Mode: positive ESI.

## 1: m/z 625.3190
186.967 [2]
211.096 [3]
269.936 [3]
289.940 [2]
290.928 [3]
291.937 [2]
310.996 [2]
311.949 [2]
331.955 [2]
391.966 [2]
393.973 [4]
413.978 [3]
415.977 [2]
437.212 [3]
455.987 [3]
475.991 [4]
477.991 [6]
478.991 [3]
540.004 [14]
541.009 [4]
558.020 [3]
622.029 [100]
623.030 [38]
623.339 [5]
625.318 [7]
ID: Best ion formula, uncertain: C30H50NaO12+. This scan alone may not settle the call. Much of the strong signal is not assigned to this ion. RT 5.6 min.

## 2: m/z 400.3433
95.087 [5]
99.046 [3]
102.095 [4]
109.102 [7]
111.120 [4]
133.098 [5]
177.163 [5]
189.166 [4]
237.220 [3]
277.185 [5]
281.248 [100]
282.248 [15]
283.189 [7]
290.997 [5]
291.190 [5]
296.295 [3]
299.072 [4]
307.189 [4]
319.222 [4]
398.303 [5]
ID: Ion C23H46NO4+, likely [M]+ of C23H46NO4; structure open. This scan alone may not settle the call. RT 5.7 min.
Fragment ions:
  95.087 C7H11+
  109.102 C8H13+
  177.163 C13H21+
  281.248 C18H33O2+
Chance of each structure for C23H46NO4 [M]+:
  CCCCCCC=CCCCCCCCC(=O)OCC[N+](C)(CCO)CCO (0.22)
  2-[(3S)-3-acetyloxyhexadecanoyl]oxyethyl-trimethylazanium, CCCCCCCCCCCCCC(CC(=O)OCC[N+](C)(C)C)OC(C)=O (0.08)
  not listed (0.70)

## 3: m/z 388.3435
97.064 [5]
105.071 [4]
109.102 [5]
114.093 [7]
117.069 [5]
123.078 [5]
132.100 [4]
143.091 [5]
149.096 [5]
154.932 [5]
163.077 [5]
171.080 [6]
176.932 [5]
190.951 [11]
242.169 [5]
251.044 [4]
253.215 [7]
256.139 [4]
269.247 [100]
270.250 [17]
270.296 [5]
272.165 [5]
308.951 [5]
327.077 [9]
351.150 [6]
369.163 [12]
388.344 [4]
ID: Best ion formula, uncertain: C22H46NO4+. This scan alone may not settle the call. RT 5.8 min.
Fragment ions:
  97.064 C6H9O+
  105.071 C8H9+
  117.069 C9H9+
  149.096 C10H13O+
  269.247 C17H33O2+
  388.344 C22H46NO4+ precursor

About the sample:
Organism: Homo sapiens
MS platform: maXis
Study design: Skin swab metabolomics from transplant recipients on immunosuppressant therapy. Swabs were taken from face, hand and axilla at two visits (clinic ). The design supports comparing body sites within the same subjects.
Time: clinic visit
Side: Right
Extract: methanol 100%
Method: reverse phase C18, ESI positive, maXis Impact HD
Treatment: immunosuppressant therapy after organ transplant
Clinical group: transplant recipients, chronic illness
Material: hand skin swab
Data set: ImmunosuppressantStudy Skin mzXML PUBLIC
